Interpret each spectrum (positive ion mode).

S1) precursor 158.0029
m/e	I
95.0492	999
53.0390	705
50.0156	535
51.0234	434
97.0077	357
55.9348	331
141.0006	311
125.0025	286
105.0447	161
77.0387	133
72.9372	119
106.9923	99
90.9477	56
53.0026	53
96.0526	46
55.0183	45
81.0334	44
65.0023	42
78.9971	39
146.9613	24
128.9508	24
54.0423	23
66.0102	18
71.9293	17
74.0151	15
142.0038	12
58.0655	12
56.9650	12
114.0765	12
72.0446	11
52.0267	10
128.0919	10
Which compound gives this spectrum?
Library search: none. No confident formula. Retention time: 5.7 min.

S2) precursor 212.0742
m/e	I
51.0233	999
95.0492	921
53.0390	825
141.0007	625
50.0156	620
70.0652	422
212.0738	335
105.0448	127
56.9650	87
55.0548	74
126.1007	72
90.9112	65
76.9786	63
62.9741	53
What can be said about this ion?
Best ion formula, uncertain: C10H14NO2S+. Retention time: 5.8 min.
Peak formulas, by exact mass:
- 212.0738 precursor
- 141.0007 C6H5O2S+
- 95.0492 C6H7O+
- 70.0652 C4H8N+
- 55.0548 C4H7+
- 53.0390 C4H5+
- 51.0233 C4H3+
- 50.0156 C4H2+•
Structure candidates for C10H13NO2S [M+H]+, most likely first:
- 1-(benzenesulfonyl)pyrrolidine, O=S(=O)(c1ccccc1)N1CCCC1 (0.44)
- not listed (0.56)

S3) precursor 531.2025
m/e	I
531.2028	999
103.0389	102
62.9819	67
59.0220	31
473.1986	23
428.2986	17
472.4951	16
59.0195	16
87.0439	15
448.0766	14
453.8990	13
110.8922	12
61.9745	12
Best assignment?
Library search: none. No confident formula. Fragments with one fitting formula: 103.0389 C4H7O3+, 87.0439 C4H7O2+. Retention time: 5.7 min.

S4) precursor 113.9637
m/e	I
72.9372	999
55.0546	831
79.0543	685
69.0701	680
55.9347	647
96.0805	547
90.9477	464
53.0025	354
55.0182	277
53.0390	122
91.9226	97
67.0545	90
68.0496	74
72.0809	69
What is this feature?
Reads as iron adduct ion (FeC2H4NO+). Retention time: 5.8 min.

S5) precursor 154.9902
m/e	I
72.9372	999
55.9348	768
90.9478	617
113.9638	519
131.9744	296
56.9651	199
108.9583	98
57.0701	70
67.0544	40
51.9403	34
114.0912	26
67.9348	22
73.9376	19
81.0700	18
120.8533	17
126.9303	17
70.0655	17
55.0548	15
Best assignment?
Likely inorganic or metal-containing ion. Retention time: 5.8 min.

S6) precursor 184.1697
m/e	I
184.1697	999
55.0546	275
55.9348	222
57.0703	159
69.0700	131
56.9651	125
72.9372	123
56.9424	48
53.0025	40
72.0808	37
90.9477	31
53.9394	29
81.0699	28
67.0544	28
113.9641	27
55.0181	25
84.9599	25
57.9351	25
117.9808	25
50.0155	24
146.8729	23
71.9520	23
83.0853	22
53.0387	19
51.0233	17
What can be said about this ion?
Ion C11H22NO+, likely [M+H]+ of C11H21NO; structure open. Retention time: 5.7 min.
Peak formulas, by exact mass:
- 184.1697 precursor
- 83.0853 C6H11+
- 81.0699 C6H9+
- 72.0808 C4H10N+
- 69.0700 C5H9+
- 67.0544 C5H7+
- 57.0703 C4H9+
- 55.0546 C4H7+
- 55.0181 C3H3O+
- 53.0387 C4H5+
- 53.0025 C3HO+
- 51.0233 C4H3+
Structure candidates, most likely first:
- azacyclododecan-2-one, O=C1CCCCCCCCCCN1 as [M+H]+ (0.12)
- 11-aminoundecanoicacid, NCCCCCCCCCCC(=O)O as [M+H-H2O]+ (0.04)
- not listed (0.84)

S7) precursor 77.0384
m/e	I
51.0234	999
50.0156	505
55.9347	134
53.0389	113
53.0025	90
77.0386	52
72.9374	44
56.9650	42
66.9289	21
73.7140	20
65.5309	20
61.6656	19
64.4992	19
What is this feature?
Best ion formula, uncertain: C6H5+. Retention time: 5.7 min.
Peak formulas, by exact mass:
- 77.0386 precursor
- 51.0234 C4H3+
- 50.0156 C4H2+•

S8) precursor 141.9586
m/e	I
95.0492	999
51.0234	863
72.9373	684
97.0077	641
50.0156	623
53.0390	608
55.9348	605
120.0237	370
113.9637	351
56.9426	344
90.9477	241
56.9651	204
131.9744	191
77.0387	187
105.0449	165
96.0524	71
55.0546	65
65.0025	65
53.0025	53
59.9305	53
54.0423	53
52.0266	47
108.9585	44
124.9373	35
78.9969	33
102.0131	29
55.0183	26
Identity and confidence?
Reads as iron adduct ion (FeC3H4NO2+). Retention time: 5.8 min.

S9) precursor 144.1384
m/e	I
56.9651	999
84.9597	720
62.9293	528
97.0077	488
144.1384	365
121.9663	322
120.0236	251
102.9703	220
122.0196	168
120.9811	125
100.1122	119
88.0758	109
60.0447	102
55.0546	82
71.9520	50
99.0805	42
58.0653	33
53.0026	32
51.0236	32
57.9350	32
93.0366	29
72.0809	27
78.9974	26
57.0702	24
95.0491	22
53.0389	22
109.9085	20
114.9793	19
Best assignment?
Ion C8H18NO+, likely [M+H]+ of C8H17NO; structure open. Some main peaks are unassigned, so the spectrum may be mixed. Retention time: 5.8 min.

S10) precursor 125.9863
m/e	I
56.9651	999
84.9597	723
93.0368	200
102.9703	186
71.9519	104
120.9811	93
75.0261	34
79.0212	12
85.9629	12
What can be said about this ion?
Likely inorganic or metal-containing ion. Retention time: 5.7 min.

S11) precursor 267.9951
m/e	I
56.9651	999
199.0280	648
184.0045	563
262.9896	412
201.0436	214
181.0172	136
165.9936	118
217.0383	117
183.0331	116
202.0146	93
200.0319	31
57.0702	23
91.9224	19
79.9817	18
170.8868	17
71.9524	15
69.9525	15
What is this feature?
Reads as calcium adduct ion (CaC9H10NO4S+). Retention time: 5.7 min.

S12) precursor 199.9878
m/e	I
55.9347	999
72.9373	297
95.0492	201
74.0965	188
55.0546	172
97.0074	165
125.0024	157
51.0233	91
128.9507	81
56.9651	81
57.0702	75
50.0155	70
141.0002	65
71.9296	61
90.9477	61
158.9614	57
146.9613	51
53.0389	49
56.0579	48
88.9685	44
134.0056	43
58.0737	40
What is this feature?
Reads as iron adduct ion (FeC5H8N2O3+). Retention time: 5.7 min.

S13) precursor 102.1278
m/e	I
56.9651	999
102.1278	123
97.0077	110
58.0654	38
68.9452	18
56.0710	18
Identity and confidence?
The ion is C6H16N+. This scan alone may not settle the call. Some main peaks are unassigned, so the spectrum may be mixed. Retention time: 5.7 min.

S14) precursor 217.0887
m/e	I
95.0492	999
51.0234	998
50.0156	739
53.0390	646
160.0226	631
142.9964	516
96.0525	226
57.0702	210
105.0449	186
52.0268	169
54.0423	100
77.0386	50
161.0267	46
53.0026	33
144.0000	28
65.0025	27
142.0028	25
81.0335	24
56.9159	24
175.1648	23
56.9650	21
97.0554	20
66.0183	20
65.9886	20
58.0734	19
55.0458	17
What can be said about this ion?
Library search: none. Candidate ion formulas, none certain: C10H17O3S+, score 0.13. Fragments with one fitting formula: 95.0492 C6H7O+, 57.0702 C4H9+, 53.0390 C4H5+, 51.0234 C4H3+. Retention time: 5.8 min.

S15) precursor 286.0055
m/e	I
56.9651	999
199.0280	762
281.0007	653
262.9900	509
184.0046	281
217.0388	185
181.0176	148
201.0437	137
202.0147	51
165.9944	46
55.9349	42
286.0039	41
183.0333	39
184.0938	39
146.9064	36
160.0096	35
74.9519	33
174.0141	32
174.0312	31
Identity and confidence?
Reads as calcium adduct ion (CaC9H12NO5S+). Retention time: 5.7 min.

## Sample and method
Organism or sample type: Homo sapiens
Instrument: Q Exactive
Run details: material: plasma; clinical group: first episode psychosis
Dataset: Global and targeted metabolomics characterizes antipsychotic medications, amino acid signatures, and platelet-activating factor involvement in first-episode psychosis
